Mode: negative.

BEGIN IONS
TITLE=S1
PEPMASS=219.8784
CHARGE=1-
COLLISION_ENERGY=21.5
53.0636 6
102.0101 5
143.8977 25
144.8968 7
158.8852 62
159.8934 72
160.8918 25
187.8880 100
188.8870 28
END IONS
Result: Reads as inorganic or metal-containing ion. It comes off at 17.7 min.

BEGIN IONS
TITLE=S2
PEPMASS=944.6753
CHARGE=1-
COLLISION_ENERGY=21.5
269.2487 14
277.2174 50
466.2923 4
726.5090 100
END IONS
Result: Likely formula C55H96NO9P ([M-H]-, ion C55H95NO9P-). It comes off at 17.7 min.
Candidates for C55H96NO9P [M-H]-, with the chance of each: 0.09 CCC=CCC=CCC=CCCCCCCCC(=O)NCCOP(=O)(O)OCC(COC(=O)CCCCC=CCC=CCC=CCCCCC)OC(=O)CCCCCCCCCCCCC; 0.06 CCC=CCC=CCC=CCCCCCCCC(=O)OCC(COP(=O)(O)OCCNC(=O)CCCCCCCCCCCCC)OC(=O)CCCCC=CCC=CCC=CCCCCC; 0.06 CCC=CCC=CCC=CCCCCCCCC(=O)OC(COC(=O)CCCCCCCCCCCCC)COP(=O)(O)OCCNC(=O)CCCCC=CCC=CCC=CCCCCC; 0.79 something else
Peak formulas, by exact mass: 726.5090: C40H73NO8P-; 277.2174: C18H29O2-; 269.2487: C17H33O2-

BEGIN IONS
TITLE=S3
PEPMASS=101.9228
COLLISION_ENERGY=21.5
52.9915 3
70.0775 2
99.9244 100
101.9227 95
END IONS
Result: Reads as inorganic or metal-containing ion. A better scan would help confirm this. The spectrum may be mixed. It comes off at 17.7 min.

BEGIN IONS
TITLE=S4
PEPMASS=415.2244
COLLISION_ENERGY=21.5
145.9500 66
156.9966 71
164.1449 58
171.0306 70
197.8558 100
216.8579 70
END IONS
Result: Ion formula probably C23H31N2O5-. This ion alone may not settle the call. Much of the strong signal is not assigned to this ion. It comes off at 17.7 min.

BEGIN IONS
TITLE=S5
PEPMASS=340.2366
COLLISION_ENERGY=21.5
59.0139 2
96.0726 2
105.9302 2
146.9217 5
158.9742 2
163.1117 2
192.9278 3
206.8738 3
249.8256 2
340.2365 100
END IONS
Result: The ion is C23H31O2-. The selected precursor is its M+1 isotope peak. It comes off at 17.7 min.

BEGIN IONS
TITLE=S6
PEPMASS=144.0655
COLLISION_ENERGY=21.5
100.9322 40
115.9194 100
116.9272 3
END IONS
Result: Reads as inorganic or metal-containing ion. It comes off at 17.7 min.

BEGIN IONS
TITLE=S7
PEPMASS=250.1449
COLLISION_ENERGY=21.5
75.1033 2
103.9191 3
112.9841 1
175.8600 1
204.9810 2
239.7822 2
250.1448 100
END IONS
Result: Reads as inorganic or metal-containing ion. A better scan would help confirm this. It comes off at 17.7 min.

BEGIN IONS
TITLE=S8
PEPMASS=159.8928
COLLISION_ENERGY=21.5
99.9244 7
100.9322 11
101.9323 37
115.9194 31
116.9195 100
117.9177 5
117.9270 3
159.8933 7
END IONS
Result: Reads as inorganic or metal-containing ion. The spectrum may be mixed. It comes off at 17.7 min.

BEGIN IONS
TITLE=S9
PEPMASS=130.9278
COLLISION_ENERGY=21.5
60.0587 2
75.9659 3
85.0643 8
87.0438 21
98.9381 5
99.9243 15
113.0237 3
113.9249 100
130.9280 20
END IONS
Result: Reads as inorganic or metal-containing ion. It comes off at 17.7 min.

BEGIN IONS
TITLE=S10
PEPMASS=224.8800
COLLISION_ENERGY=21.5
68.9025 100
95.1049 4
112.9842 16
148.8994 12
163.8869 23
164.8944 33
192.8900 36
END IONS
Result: Reads as inorganic or metal-containing ion. It comes off at 17.7 min.

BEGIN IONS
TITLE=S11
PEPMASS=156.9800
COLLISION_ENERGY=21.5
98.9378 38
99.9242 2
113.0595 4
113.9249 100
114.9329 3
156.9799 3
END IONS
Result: Reads as inorganic or metal-containing ion. It comes off at 17.8 min.

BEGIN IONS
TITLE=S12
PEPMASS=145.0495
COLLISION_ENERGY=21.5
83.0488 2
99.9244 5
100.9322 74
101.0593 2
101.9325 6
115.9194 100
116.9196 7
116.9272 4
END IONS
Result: Reads as inorganic or metal-containing ion. The spectrum may be mixed. It comes off at 17.8 min.

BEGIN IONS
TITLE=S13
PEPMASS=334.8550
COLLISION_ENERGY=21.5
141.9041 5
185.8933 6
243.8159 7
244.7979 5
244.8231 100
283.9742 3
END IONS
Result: Reads as inorganic or metal-containing ion. It comes off at 17.8 min.

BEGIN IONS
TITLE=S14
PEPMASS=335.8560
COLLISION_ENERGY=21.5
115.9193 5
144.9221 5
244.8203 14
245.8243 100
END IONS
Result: Reads as inorganic or metal-containing ion. It comes off at 17.8 min.

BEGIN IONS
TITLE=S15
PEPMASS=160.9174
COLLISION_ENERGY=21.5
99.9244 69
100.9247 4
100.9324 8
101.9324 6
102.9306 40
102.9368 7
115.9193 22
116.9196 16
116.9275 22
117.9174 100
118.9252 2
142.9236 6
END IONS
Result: Reads as inorganic or metal-containing ion. The spectrum may be mixed. It comes off at 17.8 min.

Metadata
Species: Solanum lycopersicum
MS platform: Thermo Q Exactive Plus Orbitrap
Strain: Moneymaker
Extract: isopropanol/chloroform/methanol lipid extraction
Method: C30 reversed phase, negative mode
Treatment: control (no waterlogging)
Material: roots
Run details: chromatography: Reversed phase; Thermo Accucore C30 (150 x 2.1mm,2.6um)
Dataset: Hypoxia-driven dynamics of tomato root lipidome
